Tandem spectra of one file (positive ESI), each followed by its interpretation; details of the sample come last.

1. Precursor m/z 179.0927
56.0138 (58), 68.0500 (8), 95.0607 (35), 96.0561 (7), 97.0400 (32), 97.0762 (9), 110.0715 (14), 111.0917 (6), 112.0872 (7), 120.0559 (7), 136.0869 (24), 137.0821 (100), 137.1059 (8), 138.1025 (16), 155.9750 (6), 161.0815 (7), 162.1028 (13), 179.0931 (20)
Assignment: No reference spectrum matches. Formula: undetermined. Low-mass fragments fit 161.0815 C7H13O4+, 137.0821 C6H9N4+, 136.0869 C7H10N3+, 120.0559 C6H6N3+, 112.0872 C5H10N3+, 111.0917 C6H11N2+, 110.0715 C5H8N3+, 97.0762 C5H9N2+, 97.0400 C4H5N2O+, 96.0561 C4H6N3+, 95.0607 C5H7N2+, 68.0500 C4H6N+. Observed at 10.3 min.

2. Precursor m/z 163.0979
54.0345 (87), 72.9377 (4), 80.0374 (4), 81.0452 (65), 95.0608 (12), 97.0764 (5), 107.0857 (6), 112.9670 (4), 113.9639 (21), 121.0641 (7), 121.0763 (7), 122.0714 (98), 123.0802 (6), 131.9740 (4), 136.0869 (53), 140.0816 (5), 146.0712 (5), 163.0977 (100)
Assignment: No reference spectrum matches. Formula: undetermined. Low-mass fragments fit 146.0712 C8H8N3+, 136.0869 C7H10N3+, 123.0802 C8H11O+, 122.0714 C6H8N3+, 121.0763 C7H9N2+, 107.0857 C8H11+, 95.0608 C5H7N2+, 81.0452 C4H5N2+. Observed at 10.2 min.

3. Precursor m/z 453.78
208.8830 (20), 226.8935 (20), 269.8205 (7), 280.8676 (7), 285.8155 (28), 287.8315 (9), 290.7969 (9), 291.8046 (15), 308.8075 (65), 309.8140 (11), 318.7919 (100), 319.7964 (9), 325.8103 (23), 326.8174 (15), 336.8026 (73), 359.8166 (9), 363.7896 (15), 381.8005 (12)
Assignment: Reads as inorganic or metal-containing ion. Observed at 10.3 min.

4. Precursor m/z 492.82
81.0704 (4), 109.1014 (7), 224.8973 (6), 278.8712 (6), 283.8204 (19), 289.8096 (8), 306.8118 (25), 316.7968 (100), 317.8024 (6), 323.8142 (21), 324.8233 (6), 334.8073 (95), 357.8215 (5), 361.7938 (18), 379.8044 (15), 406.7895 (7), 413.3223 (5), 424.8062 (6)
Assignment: Reads as inorganic or metal-containing ion. Observed at 10.3 min.

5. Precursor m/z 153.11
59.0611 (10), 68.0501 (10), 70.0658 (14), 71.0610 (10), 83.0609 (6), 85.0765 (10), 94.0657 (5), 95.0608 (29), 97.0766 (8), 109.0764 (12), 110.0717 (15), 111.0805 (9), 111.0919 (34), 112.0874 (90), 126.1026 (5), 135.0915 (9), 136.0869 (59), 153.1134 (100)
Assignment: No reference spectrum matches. Formula: undetermined. Low-mass fragments fit 85.0765 C4H9N2+, 71.0610 C3H7N2+. Observed at 10.3 min.

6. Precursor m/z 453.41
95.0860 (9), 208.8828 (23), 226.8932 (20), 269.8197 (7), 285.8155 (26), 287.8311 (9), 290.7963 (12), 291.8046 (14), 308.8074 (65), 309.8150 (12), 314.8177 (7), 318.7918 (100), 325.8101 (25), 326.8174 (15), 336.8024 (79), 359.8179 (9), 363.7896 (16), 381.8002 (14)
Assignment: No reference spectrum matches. Formula: undetermined. Low-mass fragments fit 95.0860 C7H11+. Observed at 10.3 min.

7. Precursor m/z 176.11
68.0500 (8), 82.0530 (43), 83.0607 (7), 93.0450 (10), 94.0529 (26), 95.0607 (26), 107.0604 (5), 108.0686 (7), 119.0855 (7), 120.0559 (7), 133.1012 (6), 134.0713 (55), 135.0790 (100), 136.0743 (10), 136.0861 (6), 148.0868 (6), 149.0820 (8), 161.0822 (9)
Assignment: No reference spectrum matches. Formula: undetermined. Observed at 10.3 min.

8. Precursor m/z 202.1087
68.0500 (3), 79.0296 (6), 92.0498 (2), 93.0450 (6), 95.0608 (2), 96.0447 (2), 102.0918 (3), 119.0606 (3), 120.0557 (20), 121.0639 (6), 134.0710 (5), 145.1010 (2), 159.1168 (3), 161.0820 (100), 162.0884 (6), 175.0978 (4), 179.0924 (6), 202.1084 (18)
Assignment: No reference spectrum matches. Formula: undetermined. Low-mass fragments fit 161.0820 C8H9N4+, 134.0710 C7H8N3+, 120.0557 C6H6N3+, 93.0450 C5H5N2+, 79.0296 C4H3N2+. Observed at 10.3 min.

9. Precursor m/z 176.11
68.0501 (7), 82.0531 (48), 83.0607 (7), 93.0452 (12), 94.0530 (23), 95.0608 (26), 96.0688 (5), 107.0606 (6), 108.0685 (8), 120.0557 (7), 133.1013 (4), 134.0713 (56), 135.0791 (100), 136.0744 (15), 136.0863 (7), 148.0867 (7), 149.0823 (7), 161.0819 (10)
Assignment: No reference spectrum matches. Formula: undetermined. Observed at 10.3 min.

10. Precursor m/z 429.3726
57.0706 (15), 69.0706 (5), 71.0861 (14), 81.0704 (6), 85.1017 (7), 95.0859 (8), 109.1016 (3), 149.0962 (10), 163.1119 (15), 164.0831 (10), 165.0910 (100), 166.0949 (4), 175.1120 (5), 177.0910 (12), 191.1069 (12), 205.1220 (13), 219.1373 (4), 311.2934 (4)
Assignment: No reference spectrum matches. Formula: undetermined. Low-mass fragments fit 163.1119 C11H15O+, 149.0962 C10H13O+, 95.0859 C7H11+, 85.1017 C6H13+, 81.0704 C6H9+, 71.0861 C5H11+. Observed at 10.3 min.

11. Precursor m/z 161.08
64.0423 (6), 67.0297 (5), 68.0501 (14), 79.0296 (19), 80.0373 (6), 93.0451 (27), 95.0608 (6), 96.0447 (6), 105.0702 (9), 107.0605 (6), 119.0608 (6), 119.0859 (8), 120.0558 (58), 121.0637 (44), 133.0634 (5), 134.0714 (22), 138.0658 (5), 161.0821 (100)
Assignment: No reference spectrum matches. Formula: undetermined. Low-mass fragments fit 107.0605 C6H7N2+, 96.0447 C5H6NO+, 95.0608 C5H7N2+, 93.0451 C5H5N2+, 79.0296 C4H3N2+, 68.0501 C4H6N+. Observed at 10.3 min.

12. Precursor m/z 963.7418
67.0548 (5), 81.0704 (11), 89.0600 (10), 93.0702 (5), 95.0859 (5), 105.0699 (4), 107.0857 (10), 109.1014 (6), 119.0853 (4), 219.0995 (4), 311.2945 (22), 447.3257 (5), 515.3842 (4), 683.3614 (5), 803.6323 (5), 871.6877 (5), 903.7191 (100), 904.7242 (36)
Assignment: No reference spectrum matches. Formula: undetermined. Low-mass fragments fit 109.1014 C8H13+, 107.0857 C8H11+, 95.0859 C7H11+, 89.0600 C4H9O2+, 81.0704 C6H9+. Observed at 10.3 min.

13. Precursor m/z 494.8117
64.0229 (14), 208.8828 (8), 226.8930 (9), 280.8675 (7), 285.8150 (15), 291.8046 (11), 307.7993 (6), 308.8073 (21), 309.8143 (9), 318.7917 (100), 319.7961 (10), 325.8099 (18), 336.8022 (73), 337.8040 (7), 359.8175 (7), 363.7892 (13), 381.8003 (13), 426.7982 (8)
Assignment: Reads as inorganic or metal-containing ion. Observed at 10.3 min.

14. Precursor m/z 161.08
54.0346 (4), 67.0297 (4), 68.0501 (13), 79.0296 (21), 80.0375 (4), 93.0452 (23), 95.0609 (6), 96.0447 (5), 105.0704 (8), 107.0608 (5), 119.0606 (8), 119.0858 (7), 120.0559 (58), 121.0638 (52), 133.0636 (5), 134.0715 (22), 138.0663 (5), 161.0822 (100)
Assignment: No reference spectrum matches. Formula: undetermined. Low-mass fragments fit 107.0608 C6H7N2+, 96.0447 C5H6NO+, 95.0609 C5H7N2+, 93.0452 C5H5N2+, 79.0296 C4H3N2+, 67.0297 C3H3N2+. Observed at 10.3 min.

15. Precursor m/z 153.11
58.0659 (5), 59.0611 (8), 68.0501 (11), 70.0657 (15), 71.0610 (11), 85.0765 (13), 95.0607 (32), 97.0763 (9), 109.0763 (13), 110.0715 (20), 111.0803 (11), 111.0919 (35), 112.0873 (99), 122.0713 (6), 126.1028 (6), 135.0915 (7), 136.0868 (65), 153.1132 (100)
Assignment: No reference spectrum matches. Formula: undetermined. Low-mass fragments fit 85.0765 C4H9N2+, 71.0610 C3H7N2+, 70.0657 C4H8N+. Observed at 10.3 min.

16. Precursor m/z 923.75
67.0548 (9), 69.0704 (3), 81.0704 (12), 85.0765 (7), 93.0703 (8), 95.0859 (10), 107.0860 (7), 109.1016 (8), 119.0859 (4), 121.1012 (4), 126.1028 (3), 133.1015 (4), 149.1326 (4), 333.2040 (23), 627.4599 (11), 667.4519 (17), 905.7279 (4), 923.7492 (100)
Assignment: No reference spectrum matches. Formula: undetermined. Low-mass fragments fit 149.1326 C11H17+, 126.1028 C6H12N3+, 119.0859 C9H11+, 109.1016 C8H13+, 107.0860 C8H11+, 95.0859 C7H11+, 93.0703 C7H9+, 85.0765 C4H9N2+, 81.0704 C6H9+, 69.0704 C5H9+, 67.0548 C5H7+. Observed at 10.3 min.

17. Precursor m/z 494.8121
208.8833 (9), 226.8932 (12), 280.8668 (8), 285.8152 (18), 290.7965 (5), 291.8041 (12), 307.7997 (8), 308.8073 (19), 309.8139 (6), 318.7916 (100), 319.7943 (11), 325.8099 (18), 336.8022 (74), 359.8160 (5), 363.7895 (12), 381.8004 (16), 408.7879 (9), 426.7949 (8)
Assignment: Reads as inorganic or metal-containing ion. Observed at 10.3 min.

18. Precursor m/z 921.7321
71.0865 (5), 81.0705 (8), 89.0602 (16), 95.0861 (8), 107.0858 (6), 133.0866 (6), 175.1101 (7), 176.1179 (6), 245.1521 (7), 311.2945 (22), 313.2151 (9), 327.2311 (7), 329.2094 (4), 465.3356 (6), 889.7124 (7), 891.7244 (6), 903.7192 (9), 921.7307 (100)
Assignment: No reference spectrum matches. Formula: undetermined. Low-mass fragments fit 107.0858 C8H11+, 95.0861 C7H11+, 89.0602 C4H9O2+, 81.0705 C6H9+. Often a marker: 89.0602 (polyethylene glycol unit); isomers are possible. Observed at 10.3 min.

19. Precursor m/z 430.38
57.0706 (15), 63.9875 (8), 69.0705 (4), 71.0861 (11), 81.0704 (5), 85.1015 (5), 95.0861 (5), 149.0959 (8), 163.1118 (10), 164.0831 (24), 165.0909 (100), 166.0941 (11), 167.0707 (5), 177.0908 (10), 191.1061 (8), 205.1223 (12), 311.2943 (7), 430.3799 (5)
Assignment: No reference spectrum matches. Formula: undetermined. Low-mass fragments fit 167.0707 C9H11O3+, 163.1118 C11H15O+, 149.0959 C10H13O+, 95.0861 C7H11+, 85.1015 C6H13+, 81.0704 C6H9+, 71.0861 C5H11+. Observed at 10.3 min.

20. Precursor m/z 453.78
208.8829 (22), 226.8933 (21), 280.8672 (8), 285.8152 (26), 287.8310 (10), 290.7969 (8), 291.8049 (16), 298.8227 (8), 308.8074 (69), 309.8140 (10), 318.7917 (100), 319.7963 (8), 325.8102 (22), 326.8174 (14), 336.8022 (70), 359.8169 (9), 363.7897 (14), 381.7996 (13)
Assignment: Reads as inorganic or metal-containing ion. Observed at 10.3 min.

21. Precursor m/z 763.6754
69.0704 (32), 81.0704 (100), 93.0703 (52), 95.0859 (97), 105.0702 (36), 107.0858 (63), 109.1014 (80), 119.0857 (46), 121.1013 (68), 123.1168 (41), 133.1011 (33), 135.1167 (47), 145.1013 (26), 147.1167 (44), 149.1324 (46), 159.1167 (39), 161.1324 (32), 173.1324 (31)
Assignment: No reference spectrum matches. Formula: undetermined. Low-mass fragments fit 173.1324 C13H17+, 161.1324 C12H17+, 159.1167 C12H15+, 149.1324 C11H17+, 147.1167 C11H15+, 145.1013 C11H13+, 135.1167 C10H15+, 123.1168 C9H15+, 119.0857 C9H11+, 109.1014 C8H13+, 107.0858 C8H11+, 105.0702 C8H9+, 95.0859 C7H11+, 93.0703 C7H9+, 81.0704 C6H9+, 69.0704 C5H9+. Observed at 10.3 min.

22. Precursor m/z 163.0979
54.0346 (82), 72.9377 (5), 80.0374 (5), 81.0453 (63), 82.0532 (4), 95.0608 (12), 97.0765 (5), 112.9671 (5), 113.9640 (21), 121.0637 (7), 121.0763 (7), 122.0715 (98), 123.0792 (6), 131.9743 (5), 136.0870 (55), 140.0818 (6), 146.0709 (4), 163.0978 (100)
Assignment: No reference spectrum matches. Formula: undetermined. Low-mass fragments fit 136.0870 C7H10N3+, 122.0715 C6H8N3+, 121.0763 C7H9N2+, 97.0765 C5H9N2+, 95.0608 C5H7N2+, 81.0453 C4H5N2+. Observed at 10.3 min.

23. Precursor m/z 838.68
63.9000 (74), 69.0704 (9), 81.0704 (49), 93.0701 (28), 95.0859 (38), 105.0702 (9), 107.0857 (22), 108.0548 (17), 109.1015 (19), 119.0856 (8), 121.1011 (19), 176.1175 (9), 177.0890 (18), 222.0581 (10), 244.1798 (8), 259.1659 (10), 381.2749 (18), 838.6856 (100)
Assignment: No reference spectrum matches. Formula: undetermined. Low-mass fragments fit 119.0856 C9H11+, 109.1015 C8H13+, 107.0857 C8H11+, 105.0702 C8H9+, 95.0859 C7H11+, 93.0701 C7H9+, 81.0704 C6H9+, 69.0704 C5H9+. Observed at 10.3 min.

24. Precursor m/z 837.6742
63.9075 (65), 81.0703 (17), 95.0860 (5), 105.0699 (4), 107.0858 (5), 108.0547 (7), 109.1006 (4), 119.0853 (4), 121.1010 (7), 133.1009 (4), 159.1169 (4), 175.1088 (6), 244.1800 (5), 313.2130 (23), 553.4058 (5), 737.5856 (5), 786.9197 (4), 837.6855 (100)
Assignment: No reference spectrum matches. Formula: undetermined. Low-mass fragments fit 159.1169 C12H15+, 119.0853 C9H11+, 107.0858 C8H11+, 105.0699 C8H9+, 95.0860 C7H11+, 81.0703 C6H9+. Observed at 10.4 min.

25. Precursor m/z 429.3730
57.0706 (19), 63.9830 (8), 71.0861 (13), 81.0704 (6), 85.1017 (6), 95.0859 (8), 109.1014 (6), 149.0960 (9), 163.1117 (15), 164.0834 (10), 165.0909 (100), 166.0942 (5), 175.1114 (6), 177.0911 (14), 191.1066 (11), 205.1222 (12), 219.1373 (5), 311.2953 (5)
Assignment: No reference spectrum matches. Formula: undetermined. Low-mass fragments fit 163.1117 C11H15O+, 149.0960 C10H13O+, 109.1014 C8H13+, 95.0859 C7H11+, 85.1017 C6H13+, 81.0704 C6H9+, 71.0861 C5H11+. Observed at 10.3 min.

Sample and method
Species: Euphorbiaceae
Instrument: Q-Exactive Plus
Preparation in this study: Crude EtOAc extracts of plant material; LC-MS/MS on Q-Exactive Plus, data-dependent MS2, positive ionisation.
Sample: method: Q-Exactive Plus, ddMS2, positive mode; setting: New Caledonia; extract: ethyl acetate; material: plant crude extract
Dataset: New Caledonian Euphorbiaceae part2
